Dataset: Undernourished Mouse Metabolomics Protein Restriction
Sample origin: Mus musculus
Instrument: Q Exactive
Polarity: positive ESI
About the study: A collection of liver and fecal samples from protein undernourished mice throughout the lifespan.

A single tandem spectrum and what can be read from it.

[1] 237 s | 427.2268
63.9349 ... 2, 64.0003 ... 2, 70.0659 ... 3, 72.0816 ... 2, 107.0497 ... 2, 108.0817 ... 6 [C7H10N+], 120.0820 ... 5 [C8H10N+], 123.0452 ... 14 [C7H7O2+], 138.0927 ... 23 [C8H12NO+], 162.0928 ... 3, 168.1039 ... 8 [C9H14NO2+], 177.8152 ... 2, 180.1035 ... 100 [C10H14NO2+], 194.0035 ... 3, 207.9844 ... 2, 290.1422 ... 21, 305.1886 ... 5, 427.2245 ... 5 [C24H31N2O5+ (precursor)]
Call: Ion formula probably C24H31N2O5+. This scan alone may not settle the call. Estimated probability 0.88.
